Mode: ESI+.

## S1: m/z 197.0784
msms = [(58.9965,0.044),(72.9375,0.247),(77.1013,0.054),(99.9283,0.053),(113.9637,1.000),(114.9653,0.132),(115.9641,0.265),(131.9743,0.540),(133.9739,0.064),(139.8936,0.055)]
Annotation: Likely inorganic or metal-containing ion. RT = 7.8 min

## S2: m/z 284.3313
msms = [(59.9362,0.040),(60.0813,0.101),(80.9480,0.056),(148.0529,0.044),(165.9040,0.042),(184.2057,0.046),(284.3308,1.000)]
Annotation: Composition C19H42N+; not identified further. RT = 8.0 min

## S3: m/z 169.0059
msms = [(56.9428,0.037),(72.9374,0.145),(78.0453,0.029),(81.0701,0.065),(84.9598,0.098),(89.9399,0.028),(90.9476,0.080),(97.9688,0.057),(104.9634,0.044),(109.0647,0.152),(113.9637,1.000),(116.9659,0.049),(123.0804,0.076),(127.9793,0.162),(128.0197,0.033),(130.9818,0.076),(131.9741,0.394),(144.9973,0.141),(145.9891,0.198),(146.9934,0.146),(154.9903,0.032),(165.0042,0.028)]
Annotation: Likely iron adduct ion: FeC5H9N2O+. RT = 0.3 min

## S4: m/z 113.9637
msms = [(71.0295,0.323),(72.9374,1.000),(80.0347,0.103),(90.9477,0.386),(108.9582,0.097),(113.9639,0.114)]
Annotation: Likely iron adduct ion: FeC2H4NO+. RT = 7.7 min

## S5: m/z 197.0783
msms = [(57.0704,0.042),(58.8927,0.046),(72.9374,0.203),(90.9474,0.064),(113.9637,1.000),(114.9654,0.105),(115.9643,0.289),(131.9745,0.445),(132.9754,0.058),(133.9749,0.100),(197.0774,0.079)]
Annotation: Likely inorganic or metal-containing ion. RT = 6.3 min

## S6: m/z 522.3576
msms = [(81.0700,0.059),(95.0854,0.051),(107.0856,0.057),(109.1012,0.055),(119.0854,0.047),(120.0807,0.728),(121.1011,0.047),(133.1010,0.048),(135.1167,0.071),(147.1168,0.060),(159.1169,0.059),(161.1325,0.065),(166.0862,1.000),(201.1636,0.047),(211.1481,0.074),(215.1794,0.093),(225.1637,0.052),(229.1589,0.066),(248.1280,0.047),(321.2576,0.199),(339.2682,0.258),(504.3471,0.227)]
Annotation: Likely Phenylalanine conjugated chenodeoxycholic acid, CC(CCC(=O)NC(Cc1ccccc1)C(=O)O)C1CCC2C3C(O)CC4CC(O)CCC4(C)C3CCC12C or a close isomer (C33H49NO5, [M+H-H2O]+). RT = 6.1 min.
Assigned peaks: 81.0700 = C6H9+; 95.0854 = C7H11+; 107.0856 = C8H11+; 109.1012 = C8H13+; 119.0854 = C9H11+; 120.0807 = C8H10N+; 121.1011 = C9H13+; 133.1010 = C10H13+; 135.1167 = C10H15+; 147.1168 = C11H15+; 159.1169 = C12H15+; 161.1325 = C12H17+; 166.0862 = C9H12NO2+; 201.1636 = C15H21+; 211.1481 = C16H19+; 215.1794 = C16H23+; 225.1637 = C17H21+; 229.1589 = C16H21O+; 248.1280 = C14H18NO3+; 321.2576 = C24H33+; 339.2682 = C24H35O+; 504.3471 = C33H46NO3+ (loss of H2O)
Ranked candidates: 10% Phe-DCA, CC(CCC(=O)NC(Cc1ccccc1)C(=O)O)C1CCC2C3CCC4CC(O)CCC4(C)C3CC(O)C12C as [M+H-H2O]+; 9% CC(CCC(=O)NC(Cc1ccccc1)C(=O)O)C1CCC2C3CC=C4CC(O)CCC4(C)C3CCC12C as [M+H]+; 5% Phenylalanine conjugated chenodeoxycholic acid, CC(CCC(=O)NC(Cc1ccccc1)C(=O)O)C1CCC2C3C(O)CC4CC(O)CCC4(C)C3CCC12C as [M+H-H2O]+; 76% something else

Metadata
Acquired on: Q Exactive
Method: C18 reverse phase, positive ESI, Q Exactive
Run type: standard
Project: ONR Primary Bile acids
